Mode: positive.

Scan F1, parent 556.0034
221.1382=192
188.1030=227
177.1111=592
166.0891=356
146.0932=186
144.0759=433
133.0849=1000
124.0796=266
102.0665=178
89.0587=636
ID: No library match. Formula: undetermined. Fragments with one fitting formula: 133.0849 C6H13O3+, 89.0587 C4H9O2+. RT 264 s.

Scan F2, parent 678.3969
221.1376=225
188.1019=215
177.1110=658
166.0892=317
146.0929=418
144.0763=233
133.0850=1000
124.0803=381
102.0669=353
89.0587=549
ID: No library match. Formula: undetermined. Fragments with one fitting formula: 133.0850 C6H13O3+, 89.0587 C4H9O2+. RT 309 s.

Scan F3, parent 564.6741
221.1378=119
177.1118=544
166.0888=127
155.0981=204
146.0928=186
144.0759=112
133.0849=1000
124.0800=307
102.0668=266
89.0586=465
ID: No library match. Formula: undetermined. Fragments with one fitting formula: 133.0849 C6H13O3+, 89.0586 C4H9O2+. RT 266 s.

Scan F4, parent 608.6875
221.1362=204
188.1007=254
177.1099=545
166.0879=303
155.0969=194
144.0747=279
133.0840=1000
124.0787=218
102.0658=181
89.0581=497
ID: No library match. Formula: undetermined. Fragments with one fitting formula: 144.0747 C5H10N3O2+, 89.0581 C4H9O2+. RT 268 s.

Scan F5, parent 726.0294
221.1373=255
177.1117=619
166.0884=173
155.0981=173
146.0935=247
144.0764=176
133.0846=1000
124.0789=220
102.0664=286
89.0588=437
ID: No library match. Formula: undetermined. Fragments with one fitting formula: 89.0588 C4H9O2+. RT 311 s.

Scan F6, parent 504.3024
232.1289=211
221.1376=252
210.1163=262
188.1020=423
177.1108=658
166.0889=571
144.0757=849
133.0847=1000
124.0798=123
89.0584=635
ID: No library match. Formula: undetermined. Fragments with one fitting formula: 89.0584 C4H9O2+. RT 258 s.

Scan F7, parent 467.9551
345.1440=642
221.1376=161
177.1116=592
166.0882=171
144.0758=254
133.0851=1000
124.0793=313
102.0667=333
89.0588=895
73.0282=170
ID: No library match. Formula: undetermined. Fragments with one fitting formula: 133.0851 C6H13O3+, 89.0588 C4H9O2+, 73.0282 C3H5O2+. RT 256 s.

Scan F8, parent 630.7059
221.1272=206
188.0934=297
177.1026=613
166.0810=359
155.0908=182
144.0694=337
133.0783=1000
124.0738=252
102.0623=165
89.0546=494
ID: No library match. Formula: undetermined. Fragments with one fitting formula: 155.0908 C6H11N4O+. RT 271 s.

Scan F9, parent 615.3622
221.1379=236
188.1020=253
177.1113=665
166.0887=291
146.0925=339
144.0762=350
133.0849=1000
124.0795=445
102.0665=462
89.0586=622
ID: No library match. Formula: undetermined. Fragments with one fitting formula: 133.0849 C6H13O3+, 89.0586 C4H9O2+. RT 311 s.

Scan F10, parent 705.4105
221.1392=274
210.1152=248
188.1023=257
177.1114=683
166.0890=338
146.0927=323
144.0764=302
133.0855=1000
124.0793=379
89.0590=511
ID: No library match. Formula: undetermined. Fragments with one fitting formula: 133.0855 C6H13O3+, 89.0590 C4H9O2+. RT 309 s.

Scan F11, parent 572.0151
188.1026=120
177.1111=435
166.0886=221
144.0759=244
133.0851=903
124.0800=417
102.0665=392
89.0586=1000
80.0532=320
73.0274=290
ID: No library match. Formula: undetermined. Fragments with one fitting formula: 133.0851 C6H13O3+, 89.0586 C4H9O2+, 73.0274 C3H5O2+. RT 310 s.

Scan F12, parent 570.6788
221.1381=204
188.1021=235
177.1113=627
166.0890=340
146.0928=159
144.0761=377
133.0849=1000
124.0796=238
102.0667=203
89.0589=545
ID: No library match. Formula: undetermined. Fragments with one fitting formula: 133.0849 C6H13O3+, 89.0589 C4H9O2+. RT 266 s.

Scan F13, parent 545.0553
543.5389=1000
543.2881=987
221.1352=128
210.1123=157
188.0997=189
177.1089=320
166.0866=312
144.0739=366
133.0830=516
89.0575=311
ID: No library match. Formula: undetermined. RT 276 s.

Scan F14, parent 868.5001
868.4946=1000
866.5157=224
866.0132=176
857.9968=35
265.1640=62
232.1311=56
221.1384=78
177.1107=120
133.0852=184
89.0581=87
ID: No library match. Formula: undetermined. Fragments with one fitting formula: 133.0852 C6H13O3+, 89.0581 C4H9O2+. RT 266 s.

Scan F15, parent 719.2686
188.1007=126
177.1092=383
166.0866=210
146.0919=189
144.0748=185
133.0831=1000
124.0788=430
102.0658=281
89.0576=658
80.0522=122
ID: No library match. Formula: undetermined. Fragments with one fitting formula: 144.0748 C5H10N3O2+. RT 309 s.

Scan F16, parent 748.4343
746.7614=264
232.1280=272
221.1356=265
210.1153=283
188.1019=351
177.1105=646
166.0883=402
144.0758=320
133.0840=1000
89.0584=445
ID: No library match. Formula: undetermined. Fragments with one fitting formula: 89.0584 C4H9O2+. RT 278 s.

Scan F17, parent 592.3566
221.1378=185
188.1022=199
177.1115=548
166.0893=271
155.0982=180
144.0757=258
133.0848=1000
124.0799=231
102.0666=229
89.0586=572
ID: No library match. Formula: undetermined. Fragments with one fitting formula: 89.0586 C4H9O2+. RT 267 s.

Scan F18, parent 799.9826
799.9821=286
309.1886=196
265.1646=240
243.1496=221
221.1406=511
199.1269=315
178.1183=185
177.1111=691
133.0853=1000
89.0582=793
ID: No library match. Formula: undetermined. Fragments with one fitting formula: 133.0853 C6H13O3+, 89.0582 C4H9O2+. RT 263 s.

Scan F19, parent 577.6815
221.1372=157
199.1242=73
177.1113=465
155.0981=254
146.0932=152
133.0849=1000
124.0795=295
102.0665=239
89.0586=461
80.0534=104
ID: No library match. Formula: undetermined. Fragments with one fitting formula: 133.0849 C6H13O3+, 89.0586 C4H9O2+. RT 268 s.

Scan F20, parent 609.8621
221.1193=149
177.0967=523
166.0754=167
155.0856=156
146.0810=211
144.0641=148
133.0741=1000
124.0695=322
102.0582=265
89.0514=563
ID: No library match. Formula: undetermined. Fragments with one fitting formula: 144.0641 C6H10NO3+, 133.0741 C8H9N2+. RT 283 s.

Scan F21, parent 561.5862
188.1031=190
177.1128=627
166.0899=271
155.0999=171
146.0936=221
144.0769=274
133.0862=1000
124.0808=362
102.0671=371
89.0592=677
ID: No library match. Formula: undetermined. Fragments with one fitting formula: 89.0592 C4H9O2+. RT 280 s.

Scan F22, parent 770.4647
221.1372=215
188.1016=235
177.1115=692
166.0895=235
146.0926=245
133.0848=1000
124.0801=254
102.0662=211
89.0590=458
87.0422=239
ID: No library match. Formula: undetermined. Fragments with one fitting formula: 89.0590 C4H9O2+. RT 310 s.

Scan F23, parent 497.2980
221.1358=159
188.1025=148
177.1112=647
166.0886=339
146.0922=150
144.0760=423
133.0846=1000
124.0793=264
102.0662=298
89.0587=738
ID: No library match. Formula: undetermined. Fragments with one fitting formula: 89.0587 C4H9O2+. RT 258 s.

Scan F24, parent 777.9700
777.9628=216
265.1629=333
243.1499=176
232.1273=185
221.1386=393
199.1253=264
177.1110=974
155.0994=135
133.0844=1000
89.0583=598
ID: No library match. Formula: undetermined. Fragments with one fitting formula: 89.0583 C4H9O2+. RT 261 s.

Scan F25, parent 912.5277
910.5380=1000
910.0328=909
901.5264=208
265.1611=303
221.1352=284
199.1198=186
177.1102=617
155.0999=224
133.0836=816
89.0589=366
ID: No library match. Formula: undetermined. Fragments with one fitting formula: 89.0589 C4H9O2+. RT 269 s.

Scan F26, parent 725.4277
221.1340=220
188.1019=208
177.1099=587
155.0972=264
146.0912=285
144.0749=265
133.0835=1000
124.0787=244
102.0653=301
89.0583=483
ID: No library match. Formula: undetermined. Fragments with one fitting formula: 146.0912 C5H12N3O2+, 144.0749 C5H10N3O2+, 102.0653 C3H8N3O+, 89.0583 C4H9O2+. RT 308 s.

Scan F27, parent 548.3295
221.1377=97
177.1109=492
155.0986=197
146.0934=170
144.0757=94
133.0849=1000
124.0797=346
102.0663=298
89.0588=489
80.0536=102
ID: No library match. Formula: undetermined. Fragments with one fitting formula: 133.0849 C6H13O3+, 89.0588 C4H9O2+. RT 265 s.

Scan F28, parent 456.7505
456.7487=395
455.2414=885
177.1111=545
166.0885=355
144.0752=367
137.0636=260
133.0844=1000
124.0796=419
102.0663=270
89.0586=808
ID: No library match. Formula: undetermined. Fragments with one fitting formula: 144.0752 C5H10N3O2+, 89.0586 C4H9O2+. RT 268 s.

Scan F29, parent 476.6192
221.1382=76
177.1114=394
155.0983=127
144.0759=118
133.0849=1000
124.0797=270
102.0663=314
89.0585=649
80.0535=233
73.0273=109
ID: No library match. Formula: undetermined. Fragments with one fitting formula: 133.0849 C6H13O3+, 89.0585 C4H9O2+, 73.0273 C3H5O2+. RT 257 s.

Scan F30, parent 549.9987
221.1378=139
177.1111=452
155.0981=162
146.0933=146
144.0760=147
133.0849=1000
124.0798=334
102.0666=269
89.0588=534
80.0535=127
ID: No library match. Formula: undetermined. Fragments with one fitting formula: 133.0849 C6H13O3+, 89.0588 C4H9O2+. RT 264 s.

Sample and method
Source: Homo sapiens
Mass spectrometer: maXis
Preparation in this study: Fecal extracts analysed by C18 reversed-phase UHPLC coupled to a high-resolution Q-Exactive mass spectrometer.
Clinical group: ulcerative colitis
Material: feces
Study: IBD Severity Part 2 Human Samples
